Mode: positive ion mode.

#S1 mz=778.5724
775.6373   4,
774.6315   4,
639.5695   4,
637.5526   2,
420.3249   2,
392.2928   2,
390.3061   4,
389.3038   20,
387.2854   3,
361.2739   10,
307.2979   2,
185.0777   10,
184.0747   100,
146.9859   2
Likely formula C45H80NO7P ([M+H]+, ion C45H81NO7P+). (p = 0.74). Elutes at 9.5 min.
Peaks: 389.3038 = C25H41O3+; 361.2739 = C23H37O3+

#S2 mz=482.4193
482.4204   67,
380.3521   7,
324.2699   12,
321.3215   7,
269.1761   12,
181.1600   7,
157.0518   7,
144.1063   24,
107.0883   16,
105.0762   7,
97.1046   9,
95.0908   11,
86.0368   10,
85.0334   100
Formula: undetermined. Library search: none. Elutes at 9.6 min.

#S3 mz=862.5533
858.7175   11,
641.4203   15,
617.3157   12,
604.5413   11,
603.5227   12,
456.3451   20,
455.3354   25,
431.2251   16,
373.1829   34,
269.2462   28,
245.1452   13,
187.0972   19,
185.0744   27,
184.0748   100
Tentative composition C46H82NNaO10P+. This ion alone may not settle the call. (p = 0.82). Elutes at 9.6 min.
Peaks: 269.2462 = C17H33O2+; 187.0972 = C9H15O4+

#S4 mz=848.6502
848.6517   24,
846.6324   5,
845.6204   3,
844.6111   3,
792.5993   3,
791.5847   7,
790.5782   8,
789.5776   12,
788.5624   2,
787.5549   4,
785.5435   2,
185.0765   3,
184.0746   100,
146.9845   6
A weak lead: PC O-42:6, C50H90NO7P, [M+H]+. This scan alone may not settle the call. (p = 0.68). Elutes at 9.6 min.
Peaks: 848.6517 = C50H91NO7P+ (precursor); 790.5782 = C46H81NO7P+ loss of C4H10; 789.5776 = C47H82O7P+ loss of C3H9N; 146.9845 = C4H4O4P+

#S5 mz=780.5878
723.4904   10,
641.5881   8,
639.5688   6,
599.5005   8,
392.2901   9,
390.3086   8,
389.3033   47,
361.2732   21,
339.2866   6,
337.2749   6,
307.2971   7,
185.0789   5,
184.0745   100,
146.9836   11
Tentative composition C45H83NO7P+. Class: Glycerophospholipids. (p = 0.89). Elutes at 9.7 min.
Peaks: 641.5881 = C43H77O3+; 639.5688 = C43H75O3+; 392.2901 = C20H43NO4P+; 389.3033 = C25H41O3+; 361.2732 = C23H37O3+; 337.2749 = C21H37O3+; 146.9836 = C4H4O4P+

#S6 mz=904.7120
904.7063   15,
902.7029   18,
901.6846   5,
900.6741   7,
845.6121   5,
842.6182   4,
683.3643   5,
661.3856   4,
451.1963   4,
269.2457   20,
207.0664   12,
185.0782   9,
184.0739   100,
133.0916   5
Probably PC O-46:6, C54H98NO7P, as [M+H]+. (p = 0.75). Elutes at 9.8 min.
Peaks: 269.2457 = C17H33O2+; 207.0664 = C11H11O4+

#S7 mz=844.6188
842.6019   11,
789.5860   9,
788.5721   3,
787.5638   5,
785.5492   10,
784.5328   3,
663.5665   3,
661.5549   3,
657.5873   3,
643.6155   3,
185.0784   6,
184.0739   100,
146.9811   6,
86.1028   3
Tentative composition C48H88NNaO7P+. (p = 0.52). Elutes at 9.8 min.
Peaks: 787.5638 = C45H81NaO7P+ loss of C3H7N; 785.5492 = C45H79NaO7P+ loss of C3H9N; 146.9811 = C2H5NaO4P+

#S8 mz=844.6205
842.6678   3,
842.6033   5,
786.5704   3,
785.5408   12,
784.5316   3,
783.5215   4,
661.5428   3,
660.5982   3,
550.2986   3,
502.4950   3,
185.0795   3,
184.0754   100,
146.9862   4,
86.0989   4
Tentative composition C48H88NNaO7P+. (p = 0.52). Elutes at 9.8 min.
Peaks: 785.5408 = C45H79NaO7P+ loss of C3H9N

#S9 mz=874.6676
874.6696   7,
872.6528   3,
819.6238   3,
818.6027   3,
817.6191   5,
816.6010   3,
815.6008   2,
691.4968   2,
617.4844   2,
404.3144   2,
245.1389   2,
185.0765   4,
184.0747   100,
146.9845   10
Likely formula C52H92NO7P ([M+H]+, ion C52H93NO7P+). This scan alone may not settle the call. (p = 0.71). Elutes at 9.9 min.
Peaks: 874.6696 = C52H93NO7P+ (precursor); 146.9845 = C4H4O4P+

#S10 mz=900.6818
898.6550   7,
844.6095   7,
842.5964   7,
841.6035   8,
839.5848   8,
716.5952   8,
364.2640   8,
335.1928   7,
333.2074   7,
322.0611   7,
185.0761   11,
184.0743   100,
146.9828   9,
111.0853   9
Likely formula C54H94NO7P ([M+H]+, ion C54H95NO7P+). Class: Glycerophospholipids. (p = 0.75). Elutes at 9.9 min.
Peaks: 333.2074 = C20H29O4+; 322.0611 = C18H13NO3P+

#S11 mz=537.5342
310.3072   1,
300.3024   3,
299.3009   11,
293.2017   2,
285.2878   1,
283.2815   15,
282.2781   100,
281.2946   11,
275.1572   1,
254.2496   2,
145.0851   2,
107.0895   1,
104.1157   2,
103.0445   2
[M+H]+ of C34H68N2O2; a weak lead is N-[2-(hexadecanoylamino)ethyl]hexadecanamide, CCCCCCCCCCCCCCCC(=O)NCCNC(=O)CCCCCCCCCCCCCCC or something close to it. Class: Fatty Acyls. This scan alone may not settle the call. (p = 0.53). Elutes at 10.0 min.
Chance of each structure for C34H68N2O2 [M+H]+: N-[2-(hexadecanoylamino)ethyl]hexadecanamide, CCCCCCCCCCCCCCCC(=O)NCCNC(=O)CCCCCCCCCCCCCCC 0.53; not listed 0.47
Peaks: 282.2781 = C18H36NO+; 281.2946 = C18H37N2+

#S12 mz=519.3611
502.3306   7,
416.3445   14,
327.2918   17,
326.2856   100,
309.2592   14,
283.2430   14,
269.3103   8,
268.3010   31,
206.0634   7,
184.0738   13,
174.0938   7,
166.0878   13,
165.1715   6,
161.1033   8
Likely formula C30H50N2O3S ([M+H]+, ion C30H51N2O3S+). Class: Carboxylic acids and derivatives. This scan alone may not settle the call. (p = 0.87). Elutes at 10.0 min.
Chance of each structure for C30H50N2O3S [M+H]+: CCCCCCCCC=CCCCCCCCCNC(CS)C(=O)NC(Cc1ccccc1)C(=O)O (in silico) 0.17; not listed 0.83
Peaks: 283.2430 = C21H31+; 268.3010 = C18H38N+; 206.0634 = C11H12NOS+; 174.0938 = C8H16NOS+; 166.0878 = C9H12NO2+

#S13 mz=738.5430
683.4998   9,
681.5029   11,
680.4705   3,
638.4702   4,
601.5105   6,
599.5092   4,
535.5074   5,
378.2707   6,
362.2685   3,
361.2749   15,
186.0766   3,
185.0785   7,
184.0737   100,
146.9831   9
Probably PC O-34:5, C42H76NO7P, as [M+H]+. (p = 0.75). Elutes at 10.1 min.
Peaks: 683.4998 = C39H72O7P+ loss of C3H5N; 535.5074 = C35H67O3+; 361.2749 = C23H37O3+; 146.9831 = C4H4O4P+

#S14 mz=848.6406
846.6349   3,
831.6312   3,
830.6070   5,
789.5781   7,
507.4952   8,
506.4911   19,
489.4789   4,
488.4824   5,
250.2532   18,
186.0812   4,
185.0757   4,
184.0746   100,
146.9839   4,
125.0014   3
A weak lead: PC O-42:7, C50H88NO7P, [M+H]+. What was isolated is the M+2 isotope of that ion. (p = 0.51). Elutes at 10.1 min.

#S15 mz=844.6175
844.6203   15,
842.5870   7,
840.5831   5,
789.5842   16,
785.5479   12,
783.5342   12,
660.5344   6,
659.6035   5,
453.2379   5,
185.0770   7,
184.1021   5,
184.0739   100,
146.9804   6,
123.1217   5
Tentative composition C48H88NNaO7P+. Class: Glycerophospholipids. This scan alone may not settle the call. (p = 0.87). Elutes at 10.3 min.
Peaks: 844.6203 = C48H88NNaO7P+ (precursor); 789.5842 = C47H82O7P+ loss of CH6NNa; 785.5479 = C45H79NaO7P+ loss of C3H9N

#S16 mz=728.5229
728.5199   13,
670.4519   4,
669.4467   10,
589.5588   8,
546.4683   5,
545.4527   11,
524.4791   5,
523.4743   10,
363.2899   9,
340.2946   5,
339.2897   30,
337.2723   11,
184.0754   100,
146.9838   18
Likely formula C40H74NO8P ([M+H]+, ion C40H75NO8P+). Class: Glycerophospholipids. (p = 0.89). Elutes at 10.4 min.
Peaks: 728.5199 = C40H75NO8P+ (precursor); 669.4467 = C37H66O8P+ loss of C3H9N; 589.5588 = C39H73O3+; 523.4743 = C33H63O4+; 363.2899 = C23H39O3+; 339.2897 = C21H39O3+; 337.2723 = C21H37O3+; 146.9838 = C4H4O4P+

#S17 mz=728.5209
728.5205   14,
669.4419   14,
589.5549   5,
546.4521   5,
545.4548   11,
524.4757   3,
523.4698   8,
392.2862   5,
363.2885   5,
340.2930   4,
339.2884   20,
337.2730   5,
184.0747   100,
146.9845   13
Likely formula C40H74NO8P ([M+H]+, ion C40H75NO8P+). Class: Glycerophospholipids. (p = 0.90). Elutes at 10.4 min.
Peaks: 728.5205 = C40H75NO8P+ (precursor); 589.5549 = C39H73O3+; 546.4521 = C34H60NO4+; 545.4548 = C35H61O4+; 523.4698 = C33H63O4+; 363.2885 = C23H39O3+; 339.2884 = C21H39O3+; 337.2730 = C21H37O3+; 146.9845 = C4H4O4P+

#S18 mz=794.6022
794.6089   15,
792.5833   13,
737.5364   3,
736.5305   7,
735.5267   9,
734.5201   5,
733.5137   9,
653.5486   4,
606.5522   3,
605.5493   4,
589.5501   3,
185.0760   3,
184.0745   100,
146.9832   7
Tentative composition C46H85NO7P+. Class: Glycerophospholipids. (p = 0.63). Elutes at 10.4 min.
Peaks: 794.6089 = C46H85NO7P+ (precursor); 736.5305 = C42H75NO7P+ loss of C4H10; 146.9832 = C4H4O4P+

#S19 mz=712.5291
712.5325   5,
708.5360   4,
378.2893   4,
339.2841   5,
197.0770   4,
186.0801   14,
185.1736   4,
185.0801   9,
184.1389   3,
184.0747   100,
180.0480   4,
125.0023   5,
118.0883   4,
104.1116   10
Tentative composition C40H75NO7P+. Class: Glycerophospholipids. (p = 0.77). Elutes at 10.5 min.

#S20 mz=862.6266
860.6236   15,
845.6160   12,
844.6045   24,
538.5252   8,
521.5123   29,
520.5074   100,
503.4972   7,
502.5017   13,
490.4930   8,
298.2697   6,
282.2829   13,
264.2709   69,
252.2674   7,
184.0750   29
A weak lead: Hex2Cer 34:1;O2, C46H87NO13, [M+H]+. (p = 0.57). Elutes at 10.6 min.
Peaks: 520.5074 = C34H66NO2+; 502.5017 = C34H64NO+; 264.2709 = C18H34N+; 252.2674 = C17H34N+

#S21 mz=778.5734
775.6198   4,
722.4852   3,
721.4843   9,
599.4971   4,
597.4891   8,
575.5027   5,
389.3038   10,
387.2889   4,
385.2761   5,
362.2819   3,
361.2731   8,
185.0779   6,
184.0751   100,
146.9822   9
Likely formula C45H80NO7P ([M+H]+, ion C45H81NO7P+). (p = 0.72). Elutes at 10.6 min.
Peaks: 575.5027 = C37H67O4+; 389.3038 = C25H41O3+; 385.2761 = C25H37O3+; 361.2731 = C23H37O3+

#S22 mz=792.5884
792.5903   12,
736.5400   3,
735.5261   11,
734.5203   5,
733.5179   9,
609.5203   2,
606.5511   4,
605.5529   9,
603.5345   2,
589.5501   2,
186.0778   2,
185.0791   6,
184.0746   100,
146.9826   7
A weak lead: PC O-38:6, C46H82NO7P, [M+H]+. This scan alone may not settle the call. (p = 0.52). Elutes at 10.7 min.
Peaks: 792.5903 = C46H83NO7P+ (precursor); 733.5179 = C43H74O7P+ loss of C3H9N; 605.5529 = C39H73O4+

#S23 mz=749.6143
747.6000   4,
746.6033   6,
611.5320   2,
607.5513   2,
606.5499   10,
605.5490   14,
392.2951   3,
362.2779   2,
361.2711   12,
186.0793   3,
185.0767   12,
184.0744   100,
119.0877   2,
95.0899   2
Tentative composition C41H86N2O7P+. This ion alone may not settle the call. (p = 0.53). Elutes at 10.8 min.

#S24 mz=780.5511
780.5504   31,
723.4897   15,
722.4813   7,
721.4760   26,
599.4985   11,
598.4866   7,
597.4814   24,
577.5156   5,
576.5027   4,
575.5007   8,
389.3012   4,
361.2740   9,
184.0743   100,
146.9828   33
Tentative composition C42H80NNaO8P+. Class: Glycerophospholipids. (p = 0.62). Elutes at 10.8 min.
Peaks: 780.5504 = C42H80NNaO8P+ (precursor); 723.4897 = C39H73NaO8P+ loss of C3H7N; 721.4760 = C39H71NaO8P+ loss of C3H9N; 146.9828 = C2H5NaO4P+

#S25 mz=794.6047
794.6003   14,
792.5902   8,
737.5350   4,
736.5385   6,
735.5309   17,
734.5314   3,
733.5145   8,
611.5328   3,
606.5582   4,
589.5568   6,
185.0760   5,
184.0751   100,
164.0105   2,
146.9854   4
A weak lead: PC O-38:5, C46H84NO7P, [M+H]+. This scan alone may not settle the call. (p = 0.69). Elutes at 10.9 min.
Peaks: 794.6003 = C46H85NO7P+ (precursor); 735.5309 = C43H76O7P+ loss of C3H9N; 589.5568 = C39H73O3+

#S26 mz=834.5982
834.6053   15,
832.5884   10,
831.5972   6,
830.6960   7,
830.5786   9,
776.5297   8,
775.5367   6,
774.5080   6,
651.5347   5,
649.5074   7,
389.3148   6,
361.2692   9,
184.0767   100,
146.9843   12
Likely formula C48H84NO8P ([M+H]+, ion C48H85NO8P+). Class: Glycerophospholipids. (p = 0.98). Elutes at 11.0 min.
Peaks: 834.6053 = C48H85NO8P+ (precursor); 146.9843 = C4H4O4P+

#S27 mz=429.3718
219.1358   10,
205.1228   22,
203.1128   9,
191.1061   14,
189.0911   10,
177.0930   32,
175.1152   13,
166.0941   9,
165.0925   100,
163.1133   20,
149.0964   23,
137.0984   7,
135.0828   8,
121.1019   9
Composition C29H49O2+; not identified further. This scan alone may not settle the call. (p = 0.92). Elutes at 11.0 min.
Peaks: 205.1228 = C13H17O2+; 191.1061 = C12H15O2+; 189.0911 = C12H13O2+; 165.0925 = C10H13O2+; 149.0964 = C10H13O+; 121.1019 = C9H13+

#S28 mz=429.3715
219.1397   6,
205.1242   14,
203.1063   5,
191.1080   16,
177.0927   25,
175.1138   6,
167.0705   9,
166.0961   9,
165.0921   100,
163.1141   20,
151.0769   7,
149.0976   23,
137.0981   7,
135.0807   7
Composition C29H49O2+; not identified further. This scan alone may not settle the call. (p = 0.96). Elutes at 11.0 min.
Peaks: 219.1397 = C14H19O2+; 205.1242 = C13H17O2+; 203.1063 = C13H15O2+; 191.1080 = C12H15O2+; 165.0921 = C10H13O2+; 149.0976 = C10H13O+; 135.0807 = C9H11O+

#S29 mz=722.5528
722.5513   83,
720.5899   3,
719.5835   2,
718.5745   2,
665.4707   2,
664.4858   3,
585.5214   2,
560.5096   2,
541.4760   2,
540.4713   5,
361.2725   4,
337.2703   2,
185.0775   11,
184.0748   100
Formula candidates: C40H77NNaO8+ (score 0.11, explains 72%). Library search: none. Elutes at 11.0 min.

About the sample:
Source: Homo sapiens
Mass spectrometer: maXis
Sample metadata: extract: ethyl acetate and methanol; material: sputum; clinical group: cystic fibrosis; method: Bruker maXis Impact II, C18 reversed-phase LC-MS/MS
Title: Longitudinal CF Sputum Samples
